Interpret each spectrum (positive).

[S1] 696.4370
73.0651:23 87.0441:158[C4H7O2+] 89.0597:999[C4H9O2+] 117.0908:21 131.0703:41[C6H11O3+] 133.0858:546[C6H13O3+] 175.0963:20 177.1120:117[C8H17O4+]
ID: [M+NH4]+ of C30H62O16, probably HO-PEG15-OH, OCCOCCOCCOCCOCCOCCOCCOCCOCCOCCOCCOCCOCCOCCOCCO. (p = 0.89). tR 3.2 min.
Structure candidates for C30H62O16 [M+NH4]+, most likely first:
  HO-PEG15-OH, OCCOCCOCCOCCOCCOCCOCCOCCOCCOCCOCCOCCOCCOCCOCCO: 0.89
  other: 0.11

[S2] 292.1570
55.0547:35 57.0703:23 69.0702:93[C5H9+] 81.0700:58[C6H9+] 83.0856:147[C6H11+] 93.0699:79[C7H9+] 95.0854:41[C7H11+] 97.0647:28 97.1011:34 107.0854:72[C8H11+] 108.0112:30 109.1011:29 110.0269:27 111.0804:50[C7H11O+] 121.1011:47[C9H13+] 126.0219:999[C2H8NO3S+] 149.1324:150[C11H17+] 167.1430:147[C11H19O+] 292.1574:281[C13H26NO4S+ (precursor)]
ID: A weak lead: FA 11:1 amide of taurine, C13H25NO4S, [M+H]+. (p = 0.78). tR 3.2 min.

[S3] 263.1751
67.0545:8[C5H7+] 70.0654:122[C4H8N+] 71.0860:9[C5H11+] 86.0601:20[C4H8NO+] 86.0965:8[C5H12N+] 91.0542:7[C7H7+] 94.0652:10[C6H8N+] 95.0493:9[C6H7O+] 95.0854:10[C7H11+] 110.0601:11[C6H8NO+] 111.0917:16[C6H11N2+] 116.0706:110[C5H10NO2+] 120.0807:127[C8H10N+] 125.0961:13[C8H13O+] 136.0760:28[C8H10NO+] 137.0461:32[C7H7NO2+•] 152.1064:25[C9H14NO+] 175.0861:7[C10H11N2O+ (C5H12O lost)] 180.1015:7[C10H14NO2+ (C5H9N lost)] 181.1341:9[C10H17N2O+ (C5H6O lost)] 203.1547:12[C13H19N2+ (C2H4O2 lost)] 205.1779:15 206.1044:25[C11H14N2O2+•] 207.1143:9 231.1496:27[C14H19N2O+ (CH4O lost)] 245.1730:8 245.2089:10 263.1755:999[C15H23N2O2+ (precursor)]
ID: Tentative composition C15H23N2O2+. (p = 0.81). tR 3.3 min.

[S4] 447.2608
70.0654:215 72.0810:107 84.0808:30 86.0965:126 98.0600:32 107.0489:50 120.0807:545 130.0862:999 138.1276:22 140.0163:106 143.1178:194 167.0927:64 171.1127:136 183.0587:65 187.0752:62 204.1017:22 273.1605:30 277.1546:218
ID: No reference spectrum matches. Tentative formulas, best first: C23H35N4O5+ (91% of fragment height). By mass alone: 171.1127 C8H15N2O2+, 167.0927 C7H11N4O+, 143.1178 C7H15N2O+, 130.0862 C6H12NO2+, 120.0807 C8H10N+, 107.0489 C7H7O+, 86.0965 C5H12N+, 72.0810 C4H10N+, 70.0654 C4H8N+. Commonly read as 120.0807 (phenylalanine immonium), 70.0654 (proline immonium), though other structures fit. tR 3.4 min.

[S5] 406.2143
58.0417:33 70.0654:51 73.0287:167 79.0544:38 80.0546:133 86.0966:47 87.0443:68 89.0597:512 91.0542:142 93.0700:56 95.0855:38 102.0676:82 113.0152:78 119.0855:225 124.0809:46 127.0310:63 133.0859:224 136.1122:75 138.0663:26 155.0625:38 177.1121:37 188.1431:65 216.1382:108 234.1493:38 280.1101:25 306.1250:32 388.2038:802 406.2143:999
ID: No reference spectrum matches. Formula: undetermined. Neutral losses: H2O to 388.2038. By mass alone: 136.1122 C9H14N+, 133.0859 C6H13O3+, 119.0855 C9H11+, 93.0700 C7H9+, 91.0542 C7H7+, 89.0597 C4H9O2+, 87.0443 C4H7O2+, 86.0966 C5H12N+, 73.0287 C3H5O2+, 70.0654 C4H8N+. Commonly read as 133.0859 (polyethylene glycol unit), 91.0542 (benzyl or tropylium), 89.0597 (polyethylene glycol unit), though other structures fit. tR 3.4 min.

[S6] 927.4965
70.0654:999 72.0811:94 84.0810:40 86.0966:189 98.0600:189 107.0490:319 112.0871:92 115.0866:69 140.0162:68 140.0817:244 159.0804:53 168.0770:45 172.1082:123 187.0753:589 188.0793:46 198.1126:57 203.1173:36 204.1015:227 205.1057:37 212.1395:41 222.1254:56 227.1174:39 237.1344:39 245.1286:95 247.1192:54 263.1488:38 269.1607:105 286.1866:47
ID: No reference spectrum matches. Formula: undetermined. By mass alone: 140.0817 C6H10N3O+, 115.0866 C5H11N2O+, 107.0490 C7H7O+, 98.0600 C5H8NO+, 86.0966 C5H12N+, 72.0811 C4H10N+, 70.0654 C4H8N+. Commonly read as 86.0966 (leucine or isoleucine immonium), 70.0654 (proline immonium), though other structures fit. tR 3.5 min.

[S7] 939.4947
70.0654:999[C4H8N+] 72.0812:58[C4H10N+] 86.0964:184[C5H12N+] 107.0489:104[C7H7O+] 112.0865:80[C5H10N3+] 140.0819:109[C6H10N3O+] 167.0910:60 187.0756:397[C12H11O2+] 204.1011:100[C12H14NO2+] 210.1115:70[C11H16NO3+] 215.7951:69 245.1277:69[C14H17N2O2+] 313.6682:59 785.4528:70
ID: Likely formula C24H34N4O5 ([2M+Na]+, ion C48H68N8NaO10+). Another ion of the same compound would help confirm this. (p = 0.78). tR 3.5 min.

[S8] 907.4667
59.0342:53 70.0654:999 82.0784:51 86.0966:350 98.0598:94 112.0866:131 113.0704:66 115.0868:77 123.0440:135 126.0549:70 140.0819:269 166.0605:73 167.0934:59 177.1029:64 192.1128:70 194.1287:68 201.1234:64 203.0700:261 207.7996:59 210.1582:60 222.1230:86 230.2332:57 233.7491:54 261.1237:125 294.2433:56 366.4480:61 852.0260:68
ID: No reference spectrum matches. Formula: undetermined. By mass alone: 140.0819 C6H10N3O+, 126.0549 C6H8NO2+, 123.0440 C7H7O2+, 115.0868 C5H11N2O+, 113.0704 C5H9N2O+, 112.0866 C5H10N3+, 98.0598 C5H8NO+, 86.0966 C5H12N+, 70.0654 C4H8N+. Commonly read as 86.0966 (leucine or isoleucine immonium), 70.0654 (proline immonium), though other structures fit. tR 3.5 min.

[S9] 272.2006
86.0964:75[C5H12N+] 113.1072:8 120.0806:12[C8H10N+] 131.0732:5 132.0806:13[C9H10N+] 141.1021:23 144.0807:62[C10H10N+] 146.0963:193[C10H12N+] 158.0964:10[C11H12N+] 159.0916:135 169.0760:7 170.0963:7 171.1040:55[C12H13N+•] 172.1118:17[C12H14N+] 184.1119:5 185.1202:6 186.1274:35[C13H16N+ (C5H10O lost)] 198.1275:14[C14H16N+ (C4H10O lost)] 200.1431:18[C14H18N+ (C4H8O lost)] 212.1433:38[C15H18N+ (C3H8O lost)] 214.1588:49[C15H20N+ (C3H6O lost)] 215.1673:25[C15H21N+•] 227.1542:5 254.1649:14 254.1901:52[C18H24N+ (H2O lost)] 272.2007:999[C18H26NO+ (precursor)]
ID: Likely formula C18H25NO ([M+H]+, ion C18H26NO+). (p = 0.83). tR 3.6 min.

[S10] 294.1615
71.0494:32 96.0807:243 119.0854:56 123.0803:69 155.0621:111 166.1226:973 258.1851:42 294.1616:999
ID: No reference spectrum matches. Tentative formulas, best first: C17H25ClNO+ (97% of fragment height); C16H25NO2P+ (92% of fragment height). The first would be C17H24ClNO as [M+H]+. If C17H25ClNO+: peaks explained: 258.1851 C17H24NO+, 166.1226 C10H16NO+, 155.0621 C9H12Cl+, 123.0803 C8H11O+, 119.0854 C9H11+, 96.0807 C6H10N+. tR 3.6 min.

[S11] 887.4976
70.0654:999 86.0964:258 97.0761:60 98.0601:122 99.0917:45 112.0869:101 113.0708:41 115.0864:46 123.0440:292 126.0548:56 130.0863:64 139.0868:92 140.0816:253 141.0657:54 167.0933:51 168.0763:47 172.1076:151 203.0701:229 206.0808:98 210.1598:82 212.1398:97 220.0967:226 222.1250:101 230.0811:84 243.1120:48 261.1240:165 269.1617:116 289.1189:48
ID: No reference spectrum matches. Formula: undetermined. By mass alone: 172.1076 C7H14N3O2+, 141.0657 C6H9N2O2+, 140.0816 C6H10N3O+, 139.0868 C7H11N2O+, 130.0863 C6H12NO2+, 126.0548 C6H8NO2+, 123.0440 C7H7O2+, 112.0869 C5H10N3+, 98.0601 C5H8NO+, 97.0761 C5H9N2+, 86.0964 C5H12N+, 70.0654 C4H8N+. Commonly read as 86.0964 (leucine or isoleucine immonium), 70.0654 (proline immonium), though other structures fit. tR 3.6 min.

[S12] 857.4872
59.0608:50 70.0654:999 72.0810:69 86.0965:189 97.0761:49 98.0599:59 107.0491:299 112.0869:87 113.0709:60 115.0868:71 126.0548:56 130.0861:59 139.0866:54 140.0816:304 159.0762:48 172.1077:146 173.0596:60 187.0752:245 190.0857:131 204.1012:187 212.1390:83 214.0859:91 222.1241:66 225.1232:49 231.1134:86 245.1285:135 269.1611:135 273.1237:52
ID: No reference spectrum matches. Formula: undetermined. By mass alone: 172.1077 C7H14N3O2+, 140.0816 C6H10N3O+, 139.0866 C7H11N2O+, 130.0861 C6H12NO2+, 126.0548 C6H8NO2+, 115.0868 C5H11N2O+, 113.0709 C5H9N2O+, 112.0869 C5H10N3+, 107.0491 C7H7O+, 98.0599 C5H8NO+, 86.0965 C5H12N+, 72.0810 C4H10N+, 70.0654 C4H8N+, 59.0608 C2H7N2+. Commonly read as 86.0965 (leucine or isoleucine immonium), 70.0654 (proline immonium), though other structures fit. tR 3.6 min.

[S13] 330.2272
59.0495:21 60.0812:151[C3H10N+] 67.0546:247[C5H7+] 70.0655:85[C4H8N+] 83.0856:31 85.0284:156[C4H5O2+] 86.0962:26 109.1011:999[C8H13+] 124.0758:31 124.1125:32 127.1117:620[C8H15O+] 144.1018:48[C7H14NO2+] 145.0490:32 185.1320:34 187.1326:28 192.1380:26 246.0984:58 271.1543:75[C14H23O5+ (C3H9N lost)] 312.2326:23 330.2291:754[C17H32NO5+ (precursor)]
ID: Likely formula C17H31NO5 ([M+H]+, ion C17H32NO5+). (p = 0.89). tR 3.6 min.

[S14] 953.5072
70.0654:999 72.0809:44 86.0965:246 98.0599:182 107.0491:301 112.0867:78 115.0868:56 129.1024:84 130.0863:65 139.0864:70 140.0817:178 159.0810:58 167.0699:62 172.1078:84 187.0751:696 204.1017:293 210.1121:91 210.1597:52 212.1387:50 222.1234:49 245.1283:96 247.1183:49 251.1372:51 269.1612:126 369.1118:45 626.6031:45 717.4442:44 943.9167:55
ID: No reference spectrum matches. Formula: undetermined. By mass alone: 172.1078 C7H14N3O2+, 140.0817 C6H10N3O+, 139.0864 C7H11N2O+, 130.0863 C6H12NO2+, 129.1024 C6H13N2O+, 115.0868 C5H11N2O+, 112.0867 C5H10N3+, 107.0491 C7H7O+, 98.0599 C5H8NO+, 86.0965 C5H12N+, 70.0654 C4H8N+. Commonly read as 86.0965 (leucine or isoleucine immonium), 70.0654 (proline immonium), though other structures fit. tR 3.7 min.

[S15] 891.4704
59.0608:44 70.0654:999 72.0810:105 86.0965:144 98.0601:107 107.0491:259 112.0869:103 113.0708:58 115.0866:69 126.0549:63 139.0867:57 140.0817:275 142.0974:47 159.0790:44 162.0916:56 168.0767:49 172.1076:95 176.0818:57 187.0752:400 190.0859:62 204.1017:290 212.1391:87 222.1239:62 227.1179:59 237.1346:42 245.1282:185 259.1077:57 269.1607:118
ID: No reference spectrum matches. Formula: undetermined. By mass alone: 172.1076 C7H14N3O2+, 140.0817 C6H10N3O+, 139.0867 C7H11N2O+, 126.0549 C6H8NO2+, 115.0866 C5H11N2O+, 113.0708 C5H9N2O+, 112.0869 C5H10N3+, 107.0491 C7H7O+, 98.0601 C5H8NO+, 86.0965 C5H12N+, 72.0810 C4H10N+, 70.0654 C4H8N+. Commonly read as 70.0654 (proline immonium), though other structures fit. tR 3.7 min.

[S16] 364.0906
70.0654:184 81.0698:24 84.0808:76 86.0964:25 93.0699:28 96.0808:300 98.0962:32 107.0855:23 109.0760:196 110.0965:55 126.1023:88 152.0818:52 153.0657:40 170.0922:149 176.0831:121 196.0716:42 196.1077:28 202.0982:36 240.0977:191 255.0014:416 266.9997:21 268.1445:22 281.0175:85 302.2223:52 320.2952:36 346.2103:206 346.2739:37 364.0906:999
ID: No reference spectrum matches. Formula: undetermined. By mass alone: 170.0922 C7H12N3O2+, 153.0657 C7H9N2O2+, 152.0818 C7H10N3O+, 126.1023 C6H12N3+, 110.0965 C7H12N+, 109.0760 C6H9N2+, 107.0855 C8H11+, 98.0962 C6H12N+, 96.0808 C6H10N+, 93.0699 C7H9+, 86.0964 C5H12N+, 84.0808 C5H10N+, 81.0698 C6H9+, 70.0654 C4H8N+. Commonly read as 84.0808 (lysine or pipecolate immonium), 70.0654 (proline immonium), though other structures fit. tR 3.8 min.

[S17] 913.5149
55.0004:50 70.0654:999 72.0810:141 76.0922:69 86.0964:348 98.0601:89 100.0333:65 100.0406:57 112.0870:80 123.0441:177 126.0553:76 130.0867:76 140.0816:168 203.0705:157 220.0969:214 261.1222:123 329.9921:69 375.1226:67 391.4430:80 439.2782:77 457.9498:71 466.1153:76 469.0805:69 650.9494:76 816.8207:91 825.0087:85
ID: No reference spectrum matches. Formula: undetermined. By mass alone: 140.0816 C6H10N3O+, 130.0867 C6H12NO2+, 126.0553 C6H8NO2+, 123.0441 C7H7O2+, 112.0870 C5H10N3+, 98.0601 C5H8NO+, 86.0964 C5H12N+, 72.0810 C4H10N+, 70.0654 C4H8N+. Commonly read as 86.0964 (leucine or isoleucine immonium), 70.0654 (proline immonium), though other structures fit. tR 3.8 min.

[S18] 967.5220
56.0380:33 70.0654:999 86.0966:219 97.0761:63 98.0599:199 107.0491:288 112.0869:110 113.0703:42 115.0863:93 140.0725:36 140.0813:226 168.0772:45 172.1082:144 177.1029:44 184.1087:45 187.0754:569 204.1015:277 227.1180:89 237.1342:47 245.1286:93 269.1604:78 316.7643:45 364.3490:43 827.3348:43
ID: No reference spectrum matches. Formula: undetermined. By mass alone: 140.0813 C6H10N3O+, 115.0863 C5H11N2O+, 112.0869 C5H10N3+, 107.0491 C7H7O+, 98.0599 C5H8NO+, 97.0761 C5H9N2+, 86.0966 C5H12N+, 70.0654 C4H8N+. Commonly read as 86.0966 (leucine or isoleucine immonium), 70.0654 (proline immonium), though other structures fit. tR 3.8 min.

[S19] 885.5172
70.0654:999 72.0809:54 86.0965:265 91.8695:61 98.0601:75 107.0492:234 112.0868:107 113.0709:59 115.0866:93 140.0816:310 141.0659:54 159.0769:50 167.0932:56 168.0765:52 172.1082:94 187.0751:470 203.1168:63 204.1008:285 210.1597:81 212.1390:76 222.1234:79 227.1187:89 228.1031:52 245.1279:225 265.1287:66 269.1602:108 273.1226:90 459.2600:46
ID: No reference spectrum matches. Formula: undetermined. By mass alone: 168.0765 C7H10N3O2+, 141.0659 C6H9N2O2+, 140.0816 C6H10N3O+, 115.0866 C5H11N2O+, 113.0709 C5H9N2O+, 112.0868 C5H10N3+, 107.0492 C7H7O+, 98.0601 C5H8NO+, 86.0965 C5H12N+, 72.0809 C4H10N+, 70.0654 C4H8N+. Commonly read as 86.0965 (leucine or isoleucine immonium), 70.0654 (proline immonium), though other structures fit. tR 3.9 min.

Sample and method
Source given for the study: environmental samples
Acquired on: Q Exactive
Sample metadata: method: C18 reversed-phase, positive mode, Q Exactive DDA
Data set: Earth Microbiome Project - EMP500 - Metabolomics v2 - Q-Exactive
